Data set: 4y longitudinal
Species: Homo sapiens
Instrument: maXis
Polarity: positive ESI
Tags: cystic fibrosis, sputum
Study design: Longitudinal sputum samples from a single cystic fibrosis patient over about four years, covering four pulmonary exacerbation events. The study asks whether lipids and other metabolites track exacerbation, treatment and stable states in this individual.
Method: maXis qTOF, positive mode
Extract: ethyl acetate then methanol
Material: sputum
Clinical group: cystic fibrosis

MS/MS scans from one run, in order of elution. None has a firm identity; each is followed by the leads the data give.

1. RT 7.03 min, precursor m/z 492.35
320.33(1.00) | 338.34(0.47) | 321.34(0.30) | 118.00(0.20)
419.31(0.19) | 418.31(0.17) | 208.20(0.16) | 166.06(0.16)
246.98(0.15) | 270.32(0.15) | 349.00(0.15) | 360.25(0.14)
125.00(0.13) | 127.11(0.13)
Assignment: Best ion formula, uncertain: C25H51NO6P+. This scan alone may not settle the call.

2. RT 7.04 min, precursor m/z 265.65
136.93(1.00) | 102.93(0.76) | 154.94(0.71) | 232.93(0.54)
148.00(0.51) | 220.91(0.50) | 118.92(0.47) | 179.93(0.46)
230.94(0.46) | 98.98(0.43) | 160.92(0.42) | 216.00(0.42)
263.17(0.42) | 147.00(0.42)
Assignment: Likely inorganic or metal-containing ion. (p = 0.65)

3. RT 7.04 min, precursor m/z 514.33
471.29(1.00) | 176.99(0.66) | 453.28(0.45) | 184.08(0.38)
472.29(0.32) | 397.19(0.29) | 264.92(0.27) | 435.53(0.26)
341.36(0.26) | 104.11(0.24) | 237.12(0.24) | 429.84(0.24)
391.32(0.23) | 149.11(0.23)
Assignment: The ion is C25H50NNaO6P+. Another ion of the same compound would help confirm this.

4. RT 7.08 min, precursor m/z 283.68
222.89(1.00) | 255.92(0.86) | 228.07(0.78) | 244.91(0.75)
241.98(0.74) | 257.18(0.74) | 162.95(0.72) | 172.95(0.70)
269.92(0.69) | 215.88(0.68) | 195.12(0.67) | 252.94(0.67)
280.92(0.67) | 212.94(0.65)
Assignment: Likely inorganic or metal-containing ion. (p = 0.65)

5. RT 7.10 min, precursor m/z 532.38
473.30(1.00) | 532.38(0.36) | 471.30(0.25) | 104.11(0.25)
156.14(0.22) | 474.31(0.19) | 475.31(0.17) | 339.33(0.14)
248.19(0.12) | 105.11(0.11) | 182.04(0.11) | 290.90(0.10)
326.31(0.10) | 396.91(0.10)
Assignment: The ion is C26H56NNaO6P+. Another ion of the same compound would help confirm this.

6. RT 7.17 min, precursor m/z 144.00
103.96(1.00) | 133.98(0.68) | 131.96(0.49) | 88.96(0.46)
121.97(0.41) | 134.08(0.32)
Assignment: Likely inorganic or metal-containing ion. (p = 0.65)

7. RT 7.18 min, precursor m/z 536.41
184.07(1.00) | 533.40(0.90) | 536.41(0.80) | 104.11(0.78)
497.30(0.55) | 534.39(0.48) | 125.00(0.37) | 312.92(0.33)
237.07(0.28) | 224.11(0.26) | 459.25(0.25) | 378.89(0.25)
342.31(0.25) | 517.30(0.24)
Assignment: Best ion formula, uncertain: C28H59NO6P+.

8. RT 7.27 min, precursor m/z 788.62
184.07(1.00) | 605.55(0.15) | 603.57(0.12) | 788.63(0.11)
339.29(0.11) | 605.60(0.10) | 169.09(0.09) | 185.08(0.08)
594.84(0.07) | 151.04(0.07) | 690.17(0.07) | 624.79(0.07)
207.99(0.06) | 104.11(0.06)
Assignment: C44H87NO8P+; most likely C44H86NO8P as [M+H]+. No structure assigned. (p = 0.75)

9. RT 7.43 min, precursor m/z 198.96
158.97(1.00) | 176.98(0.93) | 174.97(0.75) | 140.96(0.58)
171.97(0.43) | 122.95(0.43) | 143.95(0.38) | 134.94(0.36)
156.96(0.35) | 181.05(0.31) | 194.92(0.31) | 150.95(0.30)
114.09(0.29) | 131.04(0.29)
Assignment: Likely inorganic or metal-containing ion. (p = 0.65)

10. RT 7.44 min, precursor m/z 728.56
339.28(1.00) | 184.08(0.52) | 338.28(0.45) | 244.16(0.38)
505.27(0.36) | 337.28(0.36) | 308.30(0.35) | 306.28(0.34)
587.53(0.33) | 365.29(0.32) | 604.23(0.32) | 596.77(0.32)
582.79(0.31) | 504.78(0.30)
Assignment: Best ion formula, uncertain: C41H79NO7P+.

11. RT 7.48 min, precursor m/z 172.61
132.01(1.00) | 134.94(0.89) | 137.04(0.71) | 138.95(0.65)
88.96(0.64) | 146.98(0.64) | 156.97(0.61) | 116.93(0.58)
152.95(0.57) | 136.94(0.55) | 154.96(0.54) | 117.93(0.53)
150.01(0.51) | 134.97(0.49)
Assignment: Likely inorganic or metal-containing ion. (p = 0.65)

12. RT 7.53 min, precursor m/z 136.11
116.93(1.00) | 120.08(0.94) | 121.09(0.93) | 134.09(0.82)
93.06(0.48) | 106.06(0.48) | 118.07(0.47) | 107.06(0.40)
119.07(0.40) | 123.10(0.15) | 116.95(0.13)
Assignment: The ion is C9H14N+.

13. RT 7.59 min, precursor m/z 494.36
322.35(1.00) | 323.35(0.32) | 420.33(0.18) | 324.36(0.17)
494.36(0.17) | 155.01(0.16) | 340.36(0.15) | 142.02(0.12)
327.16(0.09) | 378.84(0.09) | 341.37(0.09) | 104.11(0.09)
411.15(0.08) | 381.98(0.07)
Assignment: Best ion formula, uncertain: C25H53NO6P+.

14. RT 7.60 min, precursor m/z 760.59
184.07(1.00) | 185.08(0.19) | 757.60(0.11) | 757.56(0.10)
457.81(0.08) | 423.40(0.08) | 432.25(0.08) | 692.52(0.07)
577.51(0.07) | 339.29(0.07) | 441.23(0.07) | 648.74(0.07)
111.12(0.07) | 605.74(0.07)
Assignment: Likely the lipid PC 34:1 (C42H82NO8P, [M+H]+). (p = 0.75)

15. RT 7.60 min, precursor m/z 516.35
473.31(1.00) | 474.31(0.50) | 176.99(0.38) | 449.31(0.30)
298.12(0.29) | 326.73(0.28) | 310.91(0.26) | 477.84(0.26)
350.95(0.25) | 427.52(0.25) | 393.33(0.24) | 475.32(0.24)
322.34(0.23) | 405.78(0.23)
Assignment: Best ion formula, uncertain: C25H52NNaO6P+. Another ion of the same compound would help confirm this.

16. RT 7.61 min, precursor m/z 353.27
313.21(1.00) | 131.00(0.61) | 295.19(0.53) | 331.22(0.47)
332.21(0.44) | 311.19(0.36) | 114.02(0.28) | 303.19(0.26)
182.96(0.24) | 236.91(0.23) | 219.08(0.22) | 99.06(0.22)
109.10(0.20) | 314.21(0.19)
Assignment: Best ion formula, uncertain: C19H38NaO4+. Another ion of the same compound would help confirm this.

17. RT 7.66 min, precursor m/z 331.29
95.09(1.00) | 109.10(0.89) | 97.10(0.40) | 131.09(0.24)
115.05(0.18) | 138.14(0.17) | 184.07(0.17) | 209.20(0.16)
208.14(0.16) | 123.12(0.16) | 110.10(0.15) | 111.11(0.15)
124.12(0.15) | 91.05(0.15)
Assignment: Best ion formula, uncertain: C19H39O4+. This scan alone may not settle the call.

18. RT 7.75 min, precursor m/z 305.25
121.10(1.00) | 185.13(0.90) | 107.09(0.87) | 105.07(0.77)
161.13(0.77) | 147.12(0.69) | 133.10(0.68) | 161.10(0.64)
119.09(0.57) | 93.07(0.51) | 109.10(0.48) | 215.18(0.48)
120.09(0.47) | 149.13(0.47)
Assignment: The ion is C20H33O2+.

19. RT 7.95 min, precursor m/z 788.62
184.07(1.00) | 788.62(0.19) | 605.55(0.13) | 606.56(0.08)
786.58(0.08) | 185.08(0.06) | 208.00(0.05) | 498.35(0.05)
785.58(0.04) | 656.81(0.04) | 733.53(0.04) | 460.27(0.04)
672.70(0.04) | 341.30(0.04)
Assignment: C44H87NO8P+; most likely C44H86NO8P as [M+H]+. No structure assigned. (p = 0.75)

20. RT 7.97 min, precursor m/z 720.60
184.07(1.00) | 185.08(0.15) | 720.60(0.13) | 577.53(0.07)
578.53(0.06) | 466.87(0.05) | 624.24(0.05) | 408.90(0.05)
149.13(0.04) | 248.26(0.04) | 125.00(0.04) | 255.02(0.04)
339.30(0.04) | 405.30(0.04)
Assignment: C40H83NO7P+; most likely C40H82NO7P as [M+H]+. No structure assigned. (p = 0.82)

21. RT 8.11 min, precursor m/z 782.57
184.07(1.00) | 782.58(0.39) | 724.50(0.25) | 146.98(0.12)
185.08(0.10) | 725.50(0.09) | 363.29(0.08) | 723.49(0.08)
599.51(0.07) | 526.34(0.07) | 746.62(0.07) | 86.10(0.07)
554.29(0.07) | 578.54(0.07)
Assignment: A weak lead: PC 36:4, C44H80NO8P, [M+H]+. (p = 0.55)

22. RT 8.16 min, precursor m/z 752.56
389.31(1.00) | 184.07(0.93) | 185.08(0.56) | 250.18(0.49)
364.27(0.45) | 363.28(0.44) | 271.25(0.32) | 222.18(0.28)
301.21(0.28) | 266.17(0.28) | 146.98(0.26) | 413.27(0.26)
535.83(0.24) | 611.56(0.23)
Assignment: Best ion formula, uncertain: C43H79NO7P+.

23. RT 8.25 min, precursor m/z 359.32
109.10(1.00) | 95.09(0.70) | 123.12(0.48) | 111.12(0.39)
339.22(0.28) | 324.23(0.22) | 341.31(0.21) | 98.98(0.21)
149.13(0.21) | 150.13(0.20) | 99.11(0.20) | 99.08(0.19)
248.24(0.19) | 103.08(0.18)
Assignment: Best ion formula, uncertain: C21H43O4+.

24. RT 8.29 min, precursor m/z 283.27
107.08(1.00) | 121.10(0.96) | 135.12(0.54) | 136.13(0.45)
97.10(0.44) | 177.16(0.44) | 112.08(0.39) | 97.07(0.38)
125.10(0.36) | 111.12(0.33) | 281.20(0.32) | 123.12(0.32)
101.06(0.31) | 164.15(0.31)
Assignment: Best ion formula, uncertain: C18H35O2+.

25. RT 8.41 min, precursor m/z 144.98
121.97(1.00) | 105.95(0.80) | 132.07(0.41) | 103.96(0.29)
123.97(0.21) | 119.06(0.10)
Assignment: Likely inorganic or metal-containing ion. (p = 0.65)

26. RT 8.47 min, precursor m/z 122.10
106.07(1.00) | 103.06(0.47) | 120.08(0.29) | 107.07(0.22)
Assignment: [M+H]+ of C8H11N; a weak lead is N,N-Dimethylaniline, CN(C)c1ccccc1 or something close to it. Class: Pyridines and derivatives. (p = 0.56).
Chance of each structure for C8H11N [M+H]+: N,N-Dimethylaniline, CN(C)c1ccccc1 (0.28) | 2,4,6-Trimethylpyridine, Cc1cc(C)nc(C)c1 (0.05) | something else (0.67)

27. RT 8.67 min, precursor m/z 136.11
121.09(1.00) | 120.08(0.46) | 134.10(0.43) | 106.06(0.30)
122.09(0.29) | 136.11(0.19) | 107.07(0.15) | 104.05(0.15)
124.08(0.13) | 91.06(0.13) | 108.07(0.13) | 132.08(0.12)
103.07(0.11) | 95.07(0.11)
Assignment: The ion is C9H14N+.

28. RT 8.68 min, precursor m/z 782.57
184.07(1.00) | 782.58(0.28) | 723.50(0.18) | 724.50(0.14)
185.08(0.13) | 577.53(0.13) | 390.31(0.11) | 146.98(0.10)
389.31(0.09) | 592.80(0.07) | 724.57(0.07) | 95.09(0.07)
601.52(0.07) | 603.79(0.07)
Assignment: Best ion formula, uncertain: C44H81NO8P+. (p = 0.69)

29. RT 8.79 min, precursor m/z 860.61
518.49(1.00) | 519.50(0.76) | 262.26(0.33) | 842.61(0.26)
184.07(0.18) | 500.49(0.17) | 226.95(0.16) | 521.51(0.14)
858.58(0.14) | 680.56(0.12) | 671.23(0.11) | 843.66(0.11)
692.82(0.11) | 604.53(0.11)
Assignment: C46H86NO13+; most likely C46H85NO13 as [M+H]+. No structure assigned. (p = 0.75)
